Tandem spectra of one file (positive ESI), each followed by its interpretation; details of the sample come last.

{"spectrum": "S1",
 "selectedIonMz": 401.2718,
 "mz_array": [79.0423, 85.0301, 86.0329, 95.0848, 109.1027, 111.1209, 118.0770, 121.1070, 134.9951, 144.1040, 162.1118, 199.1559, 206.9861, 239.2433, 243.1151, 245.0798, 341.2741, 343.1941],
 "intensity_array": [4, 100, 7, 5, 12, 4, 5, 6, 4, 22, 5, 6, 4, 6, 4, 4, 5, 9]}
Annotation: Tentatively the lipid MG 20:4 (C23H38O4, [M+Na]+). Another ion of the same compound would help confirm this. (p = 0.60). RT 465 s.
Assigned peaks: 85.0301: C4H5O2+ | 109.1027: C8H13+

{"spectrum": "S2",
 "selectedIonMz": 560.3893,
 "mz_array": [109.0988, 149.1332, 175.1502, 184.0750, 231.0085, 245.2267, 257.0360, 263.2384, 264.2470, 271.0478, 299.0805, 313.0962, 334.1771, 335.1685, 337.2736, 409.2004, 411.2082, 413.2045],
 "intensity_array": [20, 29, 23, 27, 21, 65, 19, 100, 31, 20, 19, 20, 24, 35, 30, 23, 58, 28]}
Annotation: Low-mass fragments fit 149.1332 C11H17+. No formula scored well. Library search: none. RT 469 s.

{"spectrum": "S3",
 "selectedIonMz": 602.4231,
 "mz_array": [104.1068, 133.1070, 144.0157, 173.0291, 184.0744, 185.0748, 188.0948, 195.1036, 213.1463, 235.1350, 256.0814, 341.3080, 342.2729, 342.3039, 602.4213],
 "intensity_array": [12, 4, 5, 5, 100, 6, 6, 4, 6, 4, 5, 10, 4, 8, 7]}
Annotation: C32H61NO7P+; most likely C32H60NO7P as [M+H]+. No structure assigned. Class: Glycerophospholipids. A better scan would help confirm this. (p = 0.76). RT 476 s.
Assigned peaks: 104.1068: C5H14NO+ | 213.1463: C12H21O3+ | 602.4213: C32H61NO7P+ (precursor)

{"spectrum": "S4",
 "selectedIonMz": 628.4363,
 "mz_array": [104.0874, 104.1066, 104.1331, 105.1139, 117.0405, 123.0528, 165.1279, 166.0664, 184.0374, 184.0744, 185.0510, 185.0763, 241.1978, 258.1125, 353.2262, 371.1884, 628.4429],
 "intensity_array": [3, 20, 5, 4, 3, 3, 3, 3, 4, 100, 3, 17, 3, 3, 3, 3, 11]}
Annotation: Likely the lipid LPC 26:4 (C34H62NO7P, [M+H]+). (p = 0.74). RT 490 s.
Assigned peaks: 104.1066: C5H14NO+

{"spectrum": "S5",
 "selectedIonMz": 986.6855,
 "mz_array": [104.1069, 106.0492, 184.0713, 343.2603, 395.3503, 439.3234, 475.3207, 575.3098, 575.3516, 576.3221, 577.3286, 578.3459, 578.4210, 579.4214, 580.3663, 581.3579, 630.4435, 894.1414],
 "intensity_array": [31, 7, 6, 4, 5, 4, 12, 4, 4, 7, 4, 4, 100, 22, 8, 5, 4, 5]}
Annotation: Low-mass fragments fit 106.0492 C3H8NO3+, 104.1069 C5H14NO+. Commonly read as 104.1069 (choline), though other structures fit. No formula scored well. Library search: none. RT 503 s.

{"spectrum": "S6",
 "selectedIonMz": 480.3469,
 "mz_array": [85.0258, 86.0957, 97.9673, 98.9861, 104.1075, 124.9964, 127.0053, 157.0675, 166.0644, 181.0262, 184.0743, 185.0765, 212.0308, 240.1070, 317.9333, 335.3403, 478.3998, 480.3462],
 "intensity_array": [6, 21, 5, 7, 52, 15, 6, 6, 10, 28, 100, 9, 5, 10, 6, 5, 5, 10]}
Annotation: C24H51NO6P+; most likely C24H50NO6P as [M+H]+. No structure assigned. RT 508 s.

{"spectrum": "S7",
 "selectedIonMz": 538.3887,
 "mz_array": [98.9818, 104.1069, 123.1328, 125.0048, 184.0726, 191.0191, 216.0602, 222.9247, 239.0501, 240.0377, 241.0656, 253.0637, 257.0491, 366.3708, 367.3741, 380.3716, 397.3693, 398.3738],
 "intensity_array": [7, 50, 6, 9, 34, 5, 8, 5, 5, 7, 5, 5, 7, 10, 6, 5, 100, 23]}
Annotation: Best ion formula, uncertain: C27H57NO7P+. Class: Glycerophospholipids. (p = 0.77). RT 528 s.
Assigned peaks: 104.1069: C5H14NO+ | 184.0726: C5H15NO4P+ | 366.3708: C24H48NO+ | 397.3693: C25H49O3+

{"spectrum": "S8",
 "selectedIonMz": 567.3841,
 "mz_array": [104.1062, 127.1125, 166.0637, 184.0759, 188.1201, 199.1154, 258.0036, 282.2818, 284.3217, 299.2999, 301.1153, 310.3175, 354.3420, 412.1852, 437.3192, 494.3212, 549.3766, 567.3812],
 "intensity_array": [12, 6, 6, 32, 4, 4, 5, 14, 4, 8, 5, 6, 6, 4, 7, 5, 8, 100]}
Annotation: Precursor loses H2O to 549.3766. Low-mass fragments fit 104.1062 C5H14NO+. Commonly read as 104.1062 (choline), though other structures fit. No formula scored well. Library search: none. RT 543 s.

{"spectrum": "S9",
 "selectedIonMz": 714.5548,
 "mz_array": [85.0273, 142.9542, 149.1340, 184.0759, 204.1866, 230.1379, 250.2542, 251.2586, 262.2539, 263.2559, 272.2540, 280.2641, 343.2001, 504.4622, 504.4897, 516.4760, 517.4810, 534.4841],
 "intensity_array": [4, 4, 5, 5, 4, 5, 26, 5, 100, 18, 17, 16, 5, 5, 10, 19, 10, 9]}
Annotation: Tentatively the lipid HexCer 34:2;O3 (C40H75NO9, [M+H]+). (p = 0.50). RT 581 s.
Assigned peaks: 85.0273: C4H5O2+ | 149.1340: C11H17+ | 184.0759: C12H10NO+ | 230.1379: C11H20NO4+ | 250.2542: C17H32N+ | 262.2539: C18H32N+ | 280.2641: C18H34NO+ | 504.4622: C29H62NO5+ | 516.4760: C34H62NO2+ | 534.4841: C34H64NO3+

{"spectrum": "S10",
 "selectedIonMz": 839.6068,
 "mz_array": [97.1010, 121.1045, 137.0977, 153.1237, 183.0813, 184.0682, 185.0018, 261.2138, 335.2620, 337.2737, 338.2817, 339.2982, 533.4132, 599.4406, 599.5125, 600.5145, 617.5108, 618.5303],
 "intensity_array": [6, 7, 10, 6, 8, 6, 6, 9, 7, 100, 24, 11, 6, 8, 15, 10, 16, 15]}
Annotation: Low-mass fragments fit 137.0977 C9H13O+, 97.1010 C7H13+. No formula scored well. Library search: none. RT 645 s.

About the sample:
Organism or sample type: Mus musculus
MS platform: maXis
Material: stomach
Extract: methanol-water (7:3)
Background: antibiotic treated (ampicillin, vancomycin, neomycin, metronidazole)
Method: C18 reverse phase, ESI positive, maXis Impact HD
Treatment: gavage of phenylalanocholic, leucocholic and tyrosocholic acid mix
Health: healthy
Dataset: Antibiotic Mice All Tissue
